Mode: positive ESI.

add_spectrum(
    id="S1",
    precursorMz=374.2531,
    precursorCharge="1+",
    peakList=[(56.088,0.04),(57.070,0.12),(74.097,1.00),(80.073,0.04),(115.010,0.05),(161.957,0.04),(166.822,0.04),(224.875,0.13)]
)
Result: Formula candidates: C19H36NO6+ (score 0.26, explains 36%). Low-mass fragments fit 74.097 C4H12N+. RT 3.7 min.

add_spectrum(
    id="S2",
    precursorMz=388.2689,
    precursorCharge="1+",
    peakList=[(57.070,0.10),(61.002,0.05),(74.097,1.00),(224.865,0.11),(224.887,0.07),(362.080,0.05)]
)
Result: Formula candidates: C20H38NO6+ (score 0.55, explains 56%). Assuming C20H38NO6+: fragment formulas: 74.097 C4H12N+, 57.070 C4H9+. RT 3.7 min.

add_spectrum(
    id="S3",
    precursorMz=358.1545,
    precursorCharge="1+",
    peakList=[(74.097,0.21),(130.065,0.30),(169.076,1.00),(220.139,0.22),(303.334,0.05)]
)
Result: Formula candidates: C22H20N3O2+ (score 0.78, explains 69%). Top candidate: [M+H]+ of C22H19N3O2. Assuming C22H20N3O2+: assigned ions: 169.076 C11H9N2+, 130.065 C9H8N+. RT 3.7 min.

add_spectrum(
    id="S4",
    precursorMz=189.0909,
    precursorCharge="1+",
    peakList=[(56.965,0.10),(57.034,0.21,"C3H5O+"),(84.960,0.09),(124.147,0.07),(128.062,0.23,"C10H8+•"),(137.987,0.07),(143.085,0.39,"C11H11+ (loss of CH2O2)"),(147.081,0.16,"C10H11O+ (loss of C2H2O)"),(161.059,0.17,"C10H9O2+ (loss of C2H4)"),(161.096,0.15,"C11H13O+ (loss of CO)"),(165.982,0.12),(168.055,0.09),(171.081,0.63,"C12H11O+ (loss of H2O)"),(189.091,1.00,"C12H13O2+ precursor")]
)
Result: Ion C12H13O2+, likely [M+H]+ of C12H12O2; structure open. Estimated probability 0.88. RT 3.7 min.

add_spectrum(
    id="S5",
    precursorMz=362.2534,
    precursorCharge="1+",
    peakList=[(57.070,0.10,"C4H9+"),(74.097,1.00,"C4H12N+"),(219.270,0.13)]
)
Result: Tentative composition C18H36NO6+. Estimated probability 0.71. RT 3.8 min.

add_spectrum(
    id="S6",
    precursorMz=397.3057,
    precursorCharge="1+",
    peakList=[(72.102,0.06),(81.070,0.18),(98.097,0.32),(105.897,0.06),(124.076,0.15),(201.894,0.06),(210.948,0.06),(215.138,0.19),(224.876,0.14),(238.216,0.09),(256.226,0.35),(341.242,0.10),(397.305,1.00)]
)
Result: Low-mass fragments fit 124.076 C7H10NO+, 98.097 C6H12N+, 81.070 C6H9+. RT 3.9 min.

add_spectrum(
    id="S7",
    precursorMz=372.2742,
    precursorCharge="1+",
    peakList=[(57.070,0.09,"C4H9+"),(65.957,0.05),(74.097,1.00,"C4H12N+"),(91.058,0.17),(219.108,0.06),(222.257,0.22),(286.010,0.07)]
)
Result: Tentative composition C20H38NO5+. Estimated probability 0.60. RT 3.9 min.

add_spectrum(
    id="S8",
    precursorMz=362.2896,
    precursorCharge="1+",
    peakList=[(57.070,0.11,"C4H9+"),(74.097,1.00,"C4H12N+"),(93.971,0.06),(128.000,0.05),(218.862,0.40),(218.888,0.10),(292.201,0.12),(303.323,0.11)]
)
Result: Tentative composition C19H40NO5+. Estimated probability 0.73. RT 3.9 min.

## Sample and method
Organism: Bacillus subtilis
Mass spectrometer: Q Exactive HF
Preparation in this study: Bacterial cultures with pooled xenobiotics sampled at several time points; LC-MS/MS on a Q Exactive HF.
This injection: method: Q Exactive HF; time: time point 0
Study: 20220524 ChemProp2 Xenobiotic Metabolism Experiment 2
